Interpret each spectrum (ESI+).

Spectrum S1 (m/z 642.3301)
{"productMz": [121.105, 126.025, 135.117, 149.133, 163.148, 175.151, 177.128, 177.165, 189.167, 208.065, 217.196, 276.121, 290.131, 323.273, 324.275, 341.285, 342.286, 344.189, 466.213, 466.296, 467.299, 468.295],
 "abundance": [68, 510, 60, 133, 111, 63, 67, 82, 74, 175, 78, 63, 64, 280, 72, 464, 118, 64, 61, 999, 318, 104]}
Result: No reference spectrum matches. Formula: undetermined. Neutral losses: C6H8O6 to 466.296. Fragments with one fitting formula: 149.133 C11H17+, 135.117 C10H15+. Retention 4.5 min.

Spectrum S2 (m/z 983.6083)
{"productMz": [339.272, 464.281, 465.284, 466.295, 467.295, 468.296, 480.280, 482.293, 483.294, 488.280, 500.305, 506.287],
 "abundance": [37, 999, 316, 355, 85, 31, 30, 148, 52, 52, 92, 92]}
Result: Ion formula probably C48H93N2O14P2+. Another ion of the same compound would help confirm this. Estimated probability 0.55. Retention 5.3 min.

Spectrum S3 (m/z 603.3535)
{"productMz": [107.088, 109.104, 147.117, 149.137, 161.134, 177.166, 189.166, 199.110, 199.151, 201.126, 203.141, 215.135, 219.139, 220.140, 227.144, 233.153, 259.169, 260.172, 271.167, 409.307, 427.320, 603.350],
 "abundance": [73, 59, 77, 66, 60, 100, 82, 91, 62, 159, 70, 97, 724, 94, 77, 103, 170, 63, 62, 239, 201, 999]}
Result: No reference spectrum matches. Formula: undetermined. Neutral losses: C6H8O6 to 427.320. Retention 4.8 min.

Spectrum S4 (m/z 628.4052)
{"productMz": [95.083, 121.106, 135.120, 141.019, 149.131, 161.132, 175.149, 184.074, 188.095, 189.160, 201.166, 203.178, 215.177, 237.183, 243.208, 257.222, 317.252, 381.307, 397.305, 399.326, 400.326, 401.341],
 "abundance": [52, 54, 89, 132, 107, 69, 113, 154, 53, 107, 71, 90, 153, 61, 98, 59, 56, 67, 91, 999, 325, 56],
 "ion": ["", "", "", "C6H5O4+", "C11H17+", "C12H17+", "C13H19+", "", "", "", "C15H21+", "C15H23+", "C16H23+", "C15H25O2+", "C18H27+", "", "", "", "", "C27H43O2+", "", "C27H45O2+"]}
Result: Likely formula C33H54O10 ([M+NH4]+, ion C33H58NO10+). Estimated probability 0.90. Retention 5.7 min.

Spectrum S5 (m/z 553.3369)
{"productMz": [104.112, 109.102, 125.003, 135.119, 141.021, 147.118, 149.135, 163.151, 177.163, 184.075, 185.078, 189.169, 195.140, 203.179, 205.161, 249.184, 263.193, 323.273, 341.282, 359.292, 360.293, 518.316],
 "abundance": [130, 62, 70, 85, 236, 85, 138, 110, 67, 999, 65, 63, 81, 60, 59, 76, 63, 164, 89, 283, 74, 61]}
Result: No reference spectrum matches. Formula: undetermined. Fragments with one fitting formula: 109.102 C8H13+. Retention 5.4 min.

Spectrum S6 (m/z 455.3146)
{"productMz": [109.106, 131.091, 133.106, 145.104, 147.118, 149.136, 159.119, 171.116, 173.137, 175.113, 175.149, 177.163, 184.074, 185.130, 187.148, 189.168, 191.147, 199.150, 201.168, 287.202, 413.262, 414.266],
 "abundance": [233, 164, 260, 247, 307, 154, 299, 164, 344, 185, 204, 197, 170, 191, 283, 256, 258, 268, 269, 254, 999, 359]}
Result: Ion formula probably C27H44NaO4+. Another ion of the same compound would help confirm this. Much of the strong signal is not assigned to this ion. Retention 5.4 min.

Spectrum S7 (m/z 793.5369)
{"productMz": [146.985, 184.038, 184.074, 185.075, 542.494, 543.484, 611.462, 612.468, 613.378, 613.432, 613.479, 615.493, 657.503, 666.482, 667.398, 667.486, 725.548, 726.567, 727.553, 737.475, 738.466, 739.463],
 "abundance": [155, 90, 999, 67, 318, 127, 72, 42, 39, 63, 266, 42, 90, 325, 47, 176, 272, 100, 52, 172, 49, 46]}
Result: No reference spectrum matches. Formula: undetermined. Neutral losses: C4H8 to 737.475, C6H12O6 to 613.479. Retention 9.1 min.

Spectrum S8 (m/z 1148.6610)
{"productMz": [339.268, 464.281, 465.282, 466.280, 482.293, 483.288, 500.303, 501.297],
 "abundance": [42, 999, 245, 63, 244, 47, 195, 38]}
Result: Ion formula probably C58H103N2O16S2+. What was isolated is the M+1 isotope of that ion. Estimated probability 0.84. Retention 4.4 min.

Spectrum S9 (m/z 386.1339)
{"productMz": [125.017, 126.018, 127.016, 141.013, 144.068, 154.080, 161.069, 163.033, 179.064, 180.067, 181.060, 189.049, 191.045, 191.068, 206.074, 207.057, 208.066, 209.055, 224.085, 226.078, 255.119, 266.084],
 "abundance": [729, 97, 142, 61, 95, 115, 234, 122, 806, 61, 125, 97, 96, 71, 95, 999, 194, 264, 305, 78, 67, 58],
 "ion": ["C7H6Cl+", "", "C3H8ClO3+", "", "", "", "", "C10H8Cl+", "C11H12Cl+", "", "", "", "C8H12ClO3+", "", "C12H13ClN+", "C12H12ClO+", "", "", "C12H15ClNO+", "", "", ""]}
Result: Ion formula probably C18H25ClNO6+. Estimated probability 0.87. Retention 3.6 min.
Chance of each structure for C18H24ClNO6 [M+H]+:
- O=C(CC(c1ccc(Cl)cc1)C1CC1)NC1OC(CO)C(O)C(O)C1O, p=0.15
- not listed, p=0.85

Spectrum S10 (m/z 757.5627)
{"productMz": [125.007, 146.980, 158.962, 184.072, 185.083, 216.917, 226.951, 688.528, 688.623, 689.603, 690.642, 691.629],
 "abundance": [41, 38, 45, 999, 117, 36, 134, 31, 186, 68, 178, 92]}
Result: Ion formula probably C42H79NO8P+. What was isolated is the M+1 isotope of that ion. Estimated probability 0.56. Retention 12.0 min.

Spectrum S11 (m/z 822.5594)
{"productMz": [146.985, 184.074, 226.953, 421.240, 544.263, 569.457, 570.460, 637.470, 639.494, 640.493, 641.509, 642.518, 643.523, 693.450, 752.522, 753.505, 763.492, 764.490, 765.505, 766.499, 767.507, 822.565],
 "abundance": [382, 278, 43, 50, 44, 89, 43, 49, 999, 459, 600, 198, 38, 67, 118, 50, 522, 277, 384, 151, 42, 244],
 "ion": ["C4H4O4P+", "", "", "", "C26H43NO9P+", "", "", "", "", "", "", "", "", "C39H66O8P+", "C42H75NO8P+ (C4H6O lost)", "C42H74O9P+ (C4H7N lost)", "C43H72O9P+ (C3H9N lost)", "C42H71NO9P+ (C4H10 lost)", "C43H74O9P+ (C3H7N lost)", "C42H73NO9P+ (C4H8 lost)", "", "precursor"]}
Result: Ion formula probably C46H81NO9P+. Another ion of the same compound would help confirm this. Estimated probability 0.52. Retention 12.2 min.

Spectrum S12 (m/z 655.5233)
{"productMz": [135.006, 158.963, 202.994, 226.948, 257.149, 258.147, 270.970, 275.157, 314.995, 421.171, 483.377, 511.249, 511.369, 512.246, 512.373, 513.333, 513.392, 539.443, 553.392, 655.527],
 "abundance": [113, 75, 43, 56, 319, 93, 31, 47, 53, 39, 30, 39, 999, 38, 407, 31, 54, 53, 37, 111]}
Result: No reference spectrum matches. Tentative formulas, best first: C37H71N2O7+ (score 0.10, explains 73%). Retention 11.3 min.

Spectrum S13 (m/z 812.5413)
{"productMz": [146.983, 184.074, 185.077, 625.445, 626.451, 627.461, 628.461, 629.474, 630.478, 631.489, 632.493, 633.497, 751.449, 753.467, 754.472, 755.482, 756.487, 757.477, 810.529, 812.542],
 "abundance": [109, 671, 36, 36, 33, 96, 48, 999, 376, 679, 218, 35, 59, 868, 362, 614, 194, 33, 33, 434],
 "ion": ["", "", "", "", "", "", "", "", "", "", "", "", "", "C39H71NaO10P+ (C3H9N lost)", "", "C39H73NaO10P+ (C3H7N lost)", "", "", "", "precursor"]}
Result: A weak lead: PC 34:2;O2, C42H80NO10P, [M+Na]+. Estimated probability 0.60. Retention 7.5 min.

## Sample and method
Source given for the study: animalia
Acquired on: maXis
Preparation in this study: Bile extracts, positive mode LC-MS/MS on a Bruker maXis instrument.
Method: positive mode LC-MS/MS, maXis
Material: bile
Project: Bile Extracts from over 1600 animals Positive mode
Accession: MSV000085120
